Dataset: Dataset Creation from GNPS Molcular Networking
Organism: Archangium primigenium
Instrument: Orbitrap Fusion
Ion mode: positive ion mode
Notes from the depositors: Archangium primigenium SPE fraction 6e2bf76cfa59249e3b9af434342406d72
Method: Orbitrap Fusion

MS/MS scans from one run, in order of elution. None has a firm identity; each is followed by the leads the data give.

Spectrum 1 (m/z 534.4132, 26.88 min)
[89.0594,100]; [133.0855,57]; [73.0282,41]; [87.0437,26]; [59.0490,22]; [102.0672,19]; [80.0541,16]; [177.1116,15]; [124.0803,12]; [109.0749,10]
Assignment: Best ion formula, uncertain: C32H56NO5+. Estimated probability 0.52.
Annotated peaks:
m/z 87.0437 C4H7O2+
m/z 73.0282 C3H5O2+
m/z 59.0490 C3H7O+

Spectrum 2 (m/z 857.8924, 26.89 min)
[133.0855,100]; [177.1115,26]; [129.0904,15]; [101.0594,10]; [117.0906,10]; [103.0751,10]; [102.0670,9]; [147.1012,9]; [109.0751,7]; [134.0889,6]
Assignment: Small ions: 147.1012 C7H15O3+, 133.0855 C6H13O3+, 129.0904 C7H13O2+, 117.0906 C6H13O2+, 109.0751 C6H9N2+, 103.0751 C5H11O2+, 101.0594 C5H9O2+. Possible markers: 133.0855 (polyethylene glycol unit).

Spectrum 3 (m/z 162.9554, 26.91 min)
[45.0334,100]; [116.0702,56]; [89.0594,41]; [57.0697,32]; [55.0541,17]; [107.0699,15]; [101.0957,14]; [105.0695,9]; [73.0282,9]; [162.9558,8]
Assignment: Unassigned.

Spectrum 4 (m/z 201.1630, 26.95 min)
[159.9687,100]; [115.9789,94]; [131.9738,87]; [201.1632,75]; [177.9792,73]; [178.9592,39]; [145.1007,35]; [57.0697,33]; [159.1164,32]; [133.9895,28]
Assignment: Best ion formula, uncertain: C15H21+. Some main peaks are unassigned, so the spectrum may be mixed.

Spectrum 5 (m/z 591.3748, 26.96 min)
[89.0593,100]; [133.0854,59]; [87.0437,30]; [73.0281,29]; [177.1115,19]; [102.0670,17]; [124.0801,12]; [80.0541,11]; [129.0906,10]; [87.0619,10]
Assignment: Small ions: 133.0854 C6H13O3+, 129.0906 C7H13O2+, 89.0593 C4H9O2+, 87.0437 C4H7O2+, 73.0281 C3H5O2+. Possible markers: 133.0854 (polyethylene glycol unit), 89.0593 (polyethylene glycol unit).

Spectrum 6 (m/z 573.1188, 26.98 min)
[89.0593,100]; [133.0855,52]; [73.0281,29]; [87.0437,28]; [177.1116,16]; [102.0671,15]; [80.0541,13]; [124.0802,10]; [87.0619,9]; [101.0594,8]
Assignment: Formula candidates: C31H25O9S+ (80% of fragment height); C25H26NaO14+ (77% of fragment height). The first would be C31H24O9S as [M+H]+. Assuming C31H25O9S+: assigned ions: 101.0594 C5H9O2+, 87.0437 C4H7O2+, 73.0281 C3H5O2+.

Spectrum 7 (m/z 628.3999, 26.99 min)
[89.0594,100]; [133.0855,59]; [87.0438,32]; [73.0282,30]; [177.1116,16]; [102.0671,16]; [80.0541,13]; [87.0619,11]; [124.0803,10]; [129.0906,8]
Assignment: Small ions: 133.0855 C6H13O3+, 129.0906 C7H13O2+, 89.0594 C4H9O2+, 87.0438 C4H7O2+, 73.0282 C3H5O2+. Possible markers: 133.0855 (polyethylene glycol unit), 89.0594 (polyethylene glycol unit).

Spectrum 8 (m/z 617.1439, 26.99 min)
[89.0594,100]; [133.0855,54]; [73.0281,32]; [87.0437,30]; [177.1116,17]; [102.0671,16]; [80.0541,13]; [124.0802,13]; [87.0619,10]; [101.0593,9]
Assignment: Small ions: 133.0855 C6H13O3+, 101.0593 C5H9O2+, 89.0594 C4H9O2+, 87.0437 C4H7O2+, 73.0281 C3H5O2+. Possible markers: 133.0855 (polyethylene glycol unit), 89.0594 (polyethylene glycol unit). Formula candidates: C24H29N2O17+ (76% of fragment height).

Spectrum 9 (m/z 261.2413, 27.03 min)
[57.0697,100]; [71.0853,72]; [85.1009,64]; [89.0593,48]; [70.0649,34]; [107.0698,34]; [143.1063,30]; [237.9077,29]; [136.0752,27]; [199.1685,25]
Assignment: Small ions: 107.0698 C4H11O3+, 89.0593 C4H9O2+, 85.1009 C6H13+, 71.0853 C5H11+, 57.0697 C4H9+. Possible markers: 89.0593 (polyethylene glycol unit).

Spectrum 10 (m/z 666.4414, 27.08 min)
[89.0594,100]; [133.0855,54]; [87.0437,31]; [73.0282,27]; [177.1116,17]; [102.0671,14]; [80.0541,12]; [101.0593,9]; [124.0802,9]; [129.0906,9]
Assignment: Small ions: 133.0855 C6H13O3+, 129.0906 C7H13O2+, 101.0593 C5H9O2+, 89.0594 C4H9O2+, 87.0437 C4H7O2+, 73.0282 C3H5O2+. Possible markers: 133.0855 (polyethylene glycol unit), 89.0594 (polyethylene glycol unit).

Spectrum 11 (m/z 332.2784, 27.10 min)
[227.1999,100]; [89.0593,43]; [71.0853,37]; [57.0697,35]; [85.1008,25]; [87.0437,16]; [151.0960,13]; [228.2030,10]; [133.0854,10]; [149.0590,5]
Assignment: Best ion formula, uncertain: C18H38NO4+. Estimated probability 0.55.
Annotated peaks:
m/z 227.1999 C14H27O2+
m/z 151.0960 C6H15O4+
m/z 87.0437 C4H7O2+
m/z 85.1008 C6H13+
m/z 71.0853 C5H11+
m/z 57.0697 C4H9+

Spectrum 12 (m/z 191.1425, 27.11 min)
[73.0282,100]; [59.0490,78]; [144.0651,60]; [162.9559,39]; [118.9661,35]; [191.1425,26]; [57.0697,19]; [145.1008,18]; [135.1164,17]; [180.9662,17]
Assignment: Best ion formula, uncertain: C13H19O+. Some main peaks are unassigned, so the spectrum may be mixed.

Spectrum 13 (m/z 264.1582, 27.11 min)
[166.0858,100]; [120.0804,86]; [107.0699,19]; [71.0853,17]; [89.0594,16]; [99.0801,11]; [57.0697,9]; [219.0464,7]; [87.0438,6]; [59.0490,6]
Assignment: Tentatively 2-(4-methylpentanoylamino)-3-phenylpropanoic acid, CC(C)CCC(=O)NC(Cc1ccccc1)C(=O)O or a related isomer (C15H21NO3, [M+H]+). Likely class: Carboxylic acids and derivatives. Estimated probability 0.51.
Annotated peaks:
m/z 166.0858 C9H12NO2+ (loss of C6H10O)
m/z 120.0804 C8H10N+
m/z 107.0699 C4H11O3+
m/z 99.0801 C6H11O+
m/z 87.0438 C4H7O2+
m/z 71.0853 C5H11+
m/z 59.0490 C3H7O+
m/z 57.0697 C4H9+

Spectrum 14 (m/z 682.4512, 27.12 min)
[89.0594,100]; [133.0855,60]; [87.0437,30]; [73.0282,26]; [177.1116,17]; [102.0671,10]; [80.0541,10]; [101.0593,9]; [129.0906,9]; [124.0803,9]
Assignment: Small ions: 133.0855 C6H13O3+, 129.0906 C7H13O2+, 101.0593 C5H9O2+, 89.0594 C4H9O2+, 87.0437 C4H7O2+, 73.0282 C3H5O2+. Possible markers: 133.0855 (polyethylene glycol unit), 89.0594 (polyethylene glycol unit). Formula candidates: C37H64NO10+ (78% of fragment height).

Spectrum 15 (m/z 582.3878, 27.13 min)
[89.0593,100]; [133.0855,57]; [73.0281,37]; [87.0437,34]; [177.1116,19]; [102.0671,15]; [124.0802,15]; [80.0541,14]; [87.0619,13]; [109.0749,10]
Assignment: Small ions: 133.0855 C6H13O3+, 89.0593 C4H9O2+, 87.0437 C4H7O2+, 73.0281 C3H5O2+. Possible markers: 133.0855 (polyethylene glycol unit), 89.0593 (polyethylene glycol unit).

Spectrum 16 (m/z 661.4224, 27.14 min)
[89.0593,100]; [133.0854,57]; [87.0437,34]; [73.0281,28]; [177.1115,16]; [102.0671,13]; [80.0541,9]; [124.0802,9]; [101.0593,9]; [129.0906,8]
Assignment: Small ions: 133.0854 C6H13O3+, 129.0906 C7H13O2+, 101.0593 C5H9O2+, 89.0593 C4H9O2+, 87.0437 C4H7O2+, 73.0281 C3H5O2+. Possible markers: 133.0854 (polyethylene glycol unit), 89.0593 (polyethylene glycol unit).

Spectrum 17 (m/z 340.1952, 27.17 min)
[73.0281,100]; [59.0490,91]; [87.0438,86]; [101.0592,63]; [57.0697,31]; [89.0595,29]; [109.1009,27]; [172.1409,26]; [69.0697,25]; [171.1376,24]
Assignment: C14H30NO8+; most likely C14H26O8 as [M+NH4]+. No structure assigned. Estimated probability 0.84.
Annotated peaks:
m/z 171.1376 C10H19O2+
m/z 109.1009 C8H13+
m/z 101.0592 C5H9O2+
m/z 89.0595 C4H9O2+
m/z 87.0438 C4H7O2+
m/z 73.0281 C3H5O2+
m/z 69.0697 C5H9+
m/z 59.0490 C3H7O+
m/z 57.0697 C4H9+

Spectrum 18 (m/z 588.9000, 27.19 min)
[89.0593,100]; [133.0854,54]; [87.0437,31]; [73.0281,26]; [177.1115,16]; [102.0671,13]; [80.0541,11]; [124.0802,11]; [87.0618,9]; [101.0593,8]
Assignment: Small ions: 133.0854 C6H13O3+, 101.0593 C5H9O2+, 89.0593 C4H9O2+, 87.0437 C4H7O2+, 73.0281 C3H5O2+. Possible markers: 133.0854 (polyethylene glycol unit), 89.0593 (polyethylene glycol unit).

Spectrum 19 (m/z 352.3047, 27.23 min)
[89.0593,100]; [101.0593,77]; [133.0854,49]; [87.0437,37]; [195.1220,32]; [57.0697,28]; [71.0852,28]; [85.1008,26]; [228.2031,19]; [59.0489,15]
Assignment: Tentatively 2-[2-[2-(2-decoxyethoxy)ethoxy]ethoxy]ethanol, CCCCCCCCCCOCCOCCOCCOCCO or a related isomer (C18H38O5, [M+NH4]+). Likely class: Organooxygen compounds. Estimated probability 0.51.
Annotated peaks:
m/z 195.1220 C8H19O5+
m/z 101.0593 C5H9O2+
m/z 87.0437 C4H7O2+
m/z 85.1008 C6H13+
m/z 71.0852 C5H11+
m/z 59.0489 C3H7O+
m/z 57.0697 C4H9+

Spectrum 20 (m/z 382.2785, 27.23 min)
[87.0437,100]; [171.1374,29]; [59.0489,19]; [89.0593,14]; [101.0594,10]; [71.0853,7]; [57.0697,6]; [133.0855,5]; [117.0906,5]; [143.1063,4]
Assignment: C18H40NO7+; most likely C18H36O7 as [M+NH4]+. No structure assigned. Estimated probability 0.88.
Annotated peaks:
m/z 171.1374 C10H19O2+
m/z 143.1063 C8H15O2+
m/z 133.0855 C6H13O3+
m/z 117.0906 C6H13O2+
m/z 101.0594 C5H9O2+
m/z 89.0593 C4H9O2+
m/z 87.0437 C4H7O2+
m/z 71.0853 C5H11+
m/z 59.0489 C3H7O+
m/z 57.0697 C4H9+

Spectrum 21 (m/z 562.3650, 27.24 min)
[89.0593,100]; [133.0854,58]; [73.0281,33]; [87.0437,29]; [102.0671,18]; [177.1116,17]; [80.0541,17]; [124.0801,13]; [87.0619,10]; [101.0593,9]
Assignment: Small ions: 133.0854 C6H13O3+, 101.0593 C5H9O2+, 89.0593 C4H9O2+, 87.0437 C4H7O2+, 73.0281 C3H5O2+. Possible markers: 133.0854 (polyethylene glycol unit), 89.0593 (polyethylene glycol unit).

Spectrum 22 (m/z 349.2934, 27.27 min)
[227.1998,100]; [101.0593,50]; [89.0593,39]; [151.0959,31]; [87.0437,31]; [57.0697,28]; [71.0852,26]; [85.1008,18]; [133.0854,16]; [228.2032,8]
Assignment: Best ion formula, uncertain: C19H41O5+. Likely class: Organooxygen compounds. Estimated probability 0.84.
Annotated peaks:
m/z 151.0959 C6H15O4+
m/z 101.0593 C5H9O2+
m/z 87.0437 C4H7O2+
m/z 85.1008 C6H13+
m/z 71.0852 C5H11+
m/z 57.0697 C4H9+

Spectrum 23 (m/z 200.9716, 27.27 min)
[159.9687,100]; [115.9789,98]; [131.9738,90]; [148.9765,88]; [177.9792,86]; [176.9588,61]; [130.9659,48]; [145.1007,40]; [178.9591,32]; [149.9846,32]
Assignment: Reads as inorganic or metal-containing ion. Estimated probability 0.80.

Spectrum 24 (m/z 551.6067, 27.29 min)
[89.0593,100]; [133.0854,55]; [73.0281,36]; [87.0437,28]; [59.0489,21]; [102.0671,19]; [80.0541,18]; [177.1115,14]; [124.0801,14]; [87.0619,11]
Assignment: Small ions: 133.0854 C6H13O3+, 89.0593 C4H9O2+, 87.0437 C4H7O2+, 73.0281 C3H5O2+, 59.0489 C3H7O+. Possible markers: 133.0854 (polyethylene glycol unit), 89.0593 (polyethylene glycol unit).

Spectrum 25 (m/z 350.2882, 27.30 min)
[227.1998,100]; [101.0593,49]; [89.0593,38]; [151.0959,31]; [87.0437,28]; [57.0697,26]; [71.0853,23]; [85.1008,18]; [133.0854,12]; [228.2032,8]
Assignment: C18H40NO5+; most likely C18H36O5 as [M+NH4]+. No structure assigned. Estimated probability 0.91.
Possible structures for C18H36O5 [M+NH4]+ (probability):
0.23 2-[2-(2-hydroxyethoxy)ethoxy]ethyl dodecanoate, CCCCCCCCCCCC(=O)OCCOCCOCCO
0.77 not listed
Annotated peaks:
m/z 151.0959 C6H15O4+
m/z 101.0593 C5H9O2+
m/z 87.0437 C4H7O2+
m/z 85.1008 C6H13+
m/z 71.0853 C5H11+
m/z 57.0697 C4H9+

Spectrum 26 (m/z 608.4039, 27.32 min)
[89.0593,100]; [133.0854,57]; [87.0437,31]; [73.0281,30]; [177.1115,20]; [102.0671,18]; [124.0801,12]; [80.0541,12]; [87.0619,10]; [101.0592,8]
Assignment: Small ions: 133.0854 C6H13O3+, 101.0592 C5H9O2+, 89.0593 C4H9O2+, 87.0437 C4H7O2+, 73.0281 C3H5O2+. Possible markers: 133.0854 (polyethylene glycol unit), 89.0593 (polyethylene glycol unit).

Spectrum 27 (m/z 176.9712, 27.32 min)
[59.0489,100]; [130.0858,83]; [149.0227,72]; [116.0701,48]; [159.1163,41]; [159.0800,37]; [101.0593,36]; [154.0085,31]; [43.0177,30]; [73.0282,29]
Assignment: No annotation.

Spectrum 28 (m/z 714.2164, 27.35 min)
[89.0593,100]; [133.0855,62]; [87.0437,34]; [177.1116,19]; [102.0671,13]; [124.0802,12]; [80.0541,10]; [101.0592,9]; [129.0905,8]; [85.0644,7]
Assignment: Small ions: 133.0855 C6H13O3+, 129.0905 C7H13O2+, 101.0592 C5H9O2+, 89.0593 C4H9O2+, 87.0437 C4H7O2+, 85.0644 C5H9O+. Possible markers: 133.0855 (polyethylene glycol unit), 89.0593 (polyethylene glycol unit). Formula candidates: C38H36NO13+ (72% of fragment height).

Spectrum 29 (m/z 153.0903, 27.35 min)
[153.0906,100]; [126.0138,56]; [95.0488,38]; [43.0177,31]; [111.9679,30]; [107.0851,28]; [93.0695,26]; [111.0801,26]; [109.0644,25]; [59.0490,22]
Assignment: C9H13O2+; most likely C9H12O2 as [M+H]+. No structure assigned. Estimated probability 0.94.
Annotated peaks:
m/z 153.0906 precursor
m/z 111.0801 C7H11O+ (loss of C2H2O)
m/z 109.0644 C7H9O+ (loss of C2H4O)
m/z 107.0851 C8H11+ (loss of CH2O2)
m/z 95.0488 C6H7O+ (loss of C3H6O)
m/z 93.0695 C7H9+ (loss of C2H4O2)
m/z 59.0490 C3H7O+ (loss of C6H6O)
m/z 43.0177 C2H3O+

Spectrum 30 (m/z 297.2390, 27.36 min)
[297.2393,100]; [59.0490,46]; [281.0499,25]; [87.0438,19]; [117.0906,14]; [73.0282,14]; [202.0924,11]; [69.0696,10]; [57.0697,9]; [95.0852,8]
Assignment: Best ion formula, uncertain: C16H34NaO3+. Another ion of the same compound would help confirm this. Estimated probability 0.71.
Annotated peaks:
m/z 297.2393 precursor
m/z 117.0906 C6H13O2+
m/z 95.0852 C7H11+
m/z 87.0438 C4H7O2+
m/z 73.0282 C3H5O2+
m/z 69.0696 C5H9+
m/z 59.0490 C3H7O+
m/z 57.0697 C4H9+

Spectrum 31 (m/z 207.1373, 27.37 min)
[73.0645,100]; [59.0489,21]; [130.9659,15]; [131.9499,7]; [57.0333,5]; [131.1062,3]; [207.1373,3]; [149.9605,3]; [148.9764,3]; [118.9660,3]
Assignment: Best ion formula, uncertain: C13H19O2+. Estimated probability 0.84.
Annotated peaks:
m/z 207.1373 precursor
m/z 73.0645 C4H9O+
m/z 59.0489 C3H7O+
m/z 57.0333 C3H5O+

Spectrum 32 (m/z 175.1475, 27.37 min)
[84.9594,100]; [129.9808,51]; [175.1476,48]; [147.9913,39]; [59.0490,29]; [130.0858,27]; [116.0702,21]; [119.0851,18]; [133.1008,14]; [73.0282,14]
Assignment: Composition C13H19+; not identified further. Another ion of the same compound would help confirm this. Some main peaks are unassigned, so the spectrum may be mixed.

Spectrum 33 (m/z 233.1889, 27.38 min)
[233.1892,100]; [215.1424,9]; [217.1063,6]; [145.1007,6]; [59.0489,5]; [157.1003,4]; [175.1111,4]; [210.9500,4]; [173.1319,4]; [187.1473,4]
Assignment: Best ion formula, uncertain: C16H25O+. A better scan would help confirm this. Estimated probability 0.86.
Annotated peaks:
m/z 233.1892 precursor
m/z 187.1473 C14H19+ (loss of C2H6O)
m/z 175.1111 C12H15O+ (loss of C4H10)
m/z 173.1319 C13H17+ (loss of C3H8O)
m/z 145.1007 C11H13+ (loss of C5H12O)
m/z 59.0489 C3H7O+

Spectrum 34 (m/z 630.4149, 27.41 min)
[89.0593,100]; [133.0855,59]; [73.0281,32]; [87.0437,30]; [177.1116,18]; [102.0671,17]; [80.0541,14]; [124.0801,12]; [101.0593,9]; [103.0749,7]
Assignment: Small ions: 133.0855 C6H13O3+, 103.0749 C5H11O2+, 101.0593 C5H9O2+, 89.0593 C4H9O2+, 87.0437 C4H7O2+, 73.0281 C3H5O2+. Possible markers: 133.0855 (polyethylene glycol unit), 89.0593 (polyethylene glycol unit).
